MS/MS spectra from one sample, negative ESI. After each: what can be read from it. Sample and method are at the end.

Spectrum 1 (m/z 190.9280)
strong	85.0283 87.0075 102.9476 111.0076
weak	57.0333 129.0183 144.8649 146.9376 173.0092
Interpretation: Reads as inorganic or metal-containing ion. A better scan would help confirm this. (p = 0.76) The spectrum may be mixed. Observed at 11.7 min. Collision energy 30.

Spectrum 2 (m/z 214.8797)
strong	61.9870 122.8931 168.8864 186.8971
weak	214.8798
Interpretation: Reads as inorganic or metal-containing ion. (p = 0.80). Observed at 11.6 min. Collision energy 30.

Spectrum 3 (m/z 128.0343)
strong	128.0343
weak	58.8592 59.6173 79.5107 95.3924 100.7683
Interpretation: Composition C5H6NO3-; not identified further. A better scan would help confirm this. Observed at 11.9 min. Collision energy 30.

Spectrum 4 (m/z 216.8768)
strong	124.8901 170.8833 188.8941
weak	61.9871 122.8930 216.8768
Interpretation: Reads as inorganic or metal-containing ion. (p = 0.80). Observed at 12.0 min. Collision energy 30.

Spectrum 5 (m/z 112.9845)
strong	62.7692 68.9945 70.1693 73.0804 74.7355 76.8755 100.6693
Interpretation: Tentative composition C2F3O2-. A better scan would help confirm this. Some main peaks are unassigned, so the spectrum may be mixed. Observed at 12.1 min. Collision energy 30.

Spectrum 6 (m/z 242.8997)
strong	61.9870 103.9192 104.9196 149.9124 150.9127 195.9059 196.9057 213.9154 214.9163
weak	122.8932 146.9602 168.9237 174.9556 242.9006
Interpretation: Reads as inorganic or metal-containing ion. (p = 0.80). Observed at 12.1 min. Collision energy 30.

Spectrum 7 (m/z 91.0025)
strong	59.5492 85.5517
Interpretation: Reads as inorganic or metal-containing ion. A better scan would help confirm this. (p = 0.75). Observed at 11.7 min. Collision energy 30.

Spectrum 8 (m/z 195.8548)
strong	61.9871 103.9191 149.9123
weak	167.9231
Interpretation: Reads as inorganic or metal-containing ion. (p = 0.80) The spectrum may be mixed. Observed at 11.8 min. Collision energy 30.

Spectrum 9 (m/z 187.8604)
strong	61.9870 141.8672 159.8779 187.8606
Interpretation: Reads as inorganic or metal-containing ion. (p = 0.80). Observed at 12.3 min. Collision energy 30.

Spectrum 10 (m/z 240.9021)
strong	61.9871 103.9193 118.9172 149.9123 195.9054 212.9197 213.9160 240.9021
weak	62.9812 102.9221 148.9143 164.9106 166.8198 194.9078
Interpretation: Reads as inorganic or metal-containing ion. (p = 0.80). Observed at 12.1 min. Collision energy 30.

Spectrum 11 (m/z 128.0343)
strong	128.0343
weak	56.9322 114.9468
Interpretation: Composition C5H6NO3-; not identified further. A better scan would help confirm this. Observed at 12.0 min. Collision energy 30.

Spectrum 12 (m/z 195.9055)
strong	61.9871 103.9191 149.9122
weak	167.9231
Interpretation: Reads as inorganic or metal-containing ion. (p = 0.80). Observed at 12.0 min. Collision energy 30.

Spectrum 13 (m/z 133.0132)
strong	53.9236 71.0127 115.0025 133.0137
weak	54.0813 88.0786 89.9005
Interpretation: Composition C4H5O5-; not identified further. A better scan would help confirm this. (p = 0.91). Observed at 11.7 min. Collision energy 30.
Peaks:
  71.0127 = C3H3O2- (CH2O3 lost)
  115.0025 = C4H3O4- (H2O lost)
  133.0137 = C4H5O5- (precursor)

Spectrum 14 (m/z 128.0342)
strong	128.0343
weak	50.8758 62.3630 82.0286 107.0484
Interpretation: Composition C5H6NO3-; not identified further. A better scan would help confirm this. Observed at 12.0 min. Collision energy 30.

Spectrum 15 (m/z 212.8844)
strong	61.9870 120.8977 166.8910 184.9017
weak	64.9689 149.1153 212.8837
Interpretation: Reads as inorganic or metal-containing ion. (p = 0.80). Observed at 12.0 min. Collision energy 30.

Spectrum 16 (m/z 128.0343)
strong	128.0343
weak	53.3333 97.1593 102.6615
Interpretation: Tentative composition C5H6NO3-. A better scan would help confirm this. Observed at 12.1 min. Collision energy 30.

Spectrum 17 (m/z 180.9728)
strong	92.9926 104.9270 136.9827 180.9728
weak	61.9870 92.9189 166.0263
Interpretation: Reads as inorganic or metal-containing ion. (p = 0.80). Observed at 11.7 min. Collision energy 30.

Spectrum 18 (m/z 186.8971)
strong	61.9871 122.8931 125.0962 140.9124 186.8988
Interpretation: Reads as inorganic or metal-containing ion. (p = 0.80). Observed at 12.2 min. Collision energy 30.

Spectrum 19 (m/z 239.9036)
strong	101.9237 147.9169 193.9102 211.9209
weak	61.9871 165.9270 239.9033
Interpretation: Reads as inorganic or metal-containing ion. (p = 0.80). Observed at 11.8 min. Collision energy 30.

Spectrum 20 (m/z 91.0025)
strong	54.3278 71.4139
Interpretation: Reads as inorganic or metal-containing ion. A better scan would help confirm this. (p = 0.73). Observed at 11.8 min. Collision energy 30.

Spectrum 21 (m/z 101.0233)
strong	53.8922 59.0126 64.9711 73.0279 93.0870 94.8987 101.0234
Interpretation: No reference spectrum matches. No confident formula. Precursor loses CO to 73.0279, C2H2O to 59.0126. Observed at 12.0 min. Collision energy 30.

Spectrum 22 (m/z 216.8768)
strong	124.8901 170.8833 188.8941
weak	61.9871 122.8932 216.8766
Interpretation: Reads as inorganic or metal-containing ion. (p = 0.80). Observed at 11.7 min. Collision energy 30.

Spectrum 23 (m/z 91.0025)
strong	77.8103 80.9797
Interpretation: Reads as inorganic or metal-containing ion. A better scan would help confirm this. (p = 0.77). Observed at 11.6 min. Collision energy 30.

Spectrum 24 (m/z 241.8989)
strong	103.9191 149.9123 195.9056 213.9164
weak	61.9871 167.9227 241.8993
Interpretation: Reads as inorganic or metal-containing ion. (p = 0.80). Observed at 11.6 min. Collision energy 30.

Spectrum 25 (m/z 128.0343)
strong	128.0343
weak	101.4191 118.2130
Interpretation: Composition C5H6NO3-; not identified further. A better scan would help confirm this. Observed at 11.8 min. Collision energy 30.

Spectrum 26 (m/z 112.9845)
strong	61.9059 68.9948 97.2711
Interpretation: Tentative composition C2F3O2-. A better scan would help confirm this. Some main peaks are unassigned, so the spectrum may be mixed. Observed at 12.1 min. Collision energy 30.

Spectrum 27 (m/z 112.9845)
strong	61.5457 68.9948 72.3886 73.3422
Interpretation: Composition C2F3O2-; not identified further. A better scan would help confirm this. Some main peaks are unassigned, so the spectrum may be mixed. Observed at 12.3 min. Collision energy 30.

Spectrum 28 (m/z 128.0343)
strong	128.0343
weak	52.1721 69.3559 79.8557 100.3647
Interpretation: Composition C5H6NO3-; not identified further. A better scan would help confirm this. Observed at 12.1 min. Collision energy 30.

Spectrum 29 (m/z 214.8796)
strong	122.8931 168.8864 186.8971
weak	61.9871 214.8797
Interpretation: Reads as inorganic or metal-containing ion. (p = 0.80). Observed at 12.0 min. Collision energy 30.

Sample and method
Organism: Arabidopsis thaliana
Acquired on: Thermo Q Exactive HF hybrid Orbitrap
Sample: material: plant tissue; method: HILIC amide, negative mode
Dataset: Arabidopsis Nit1 knockout metabolomics
Repository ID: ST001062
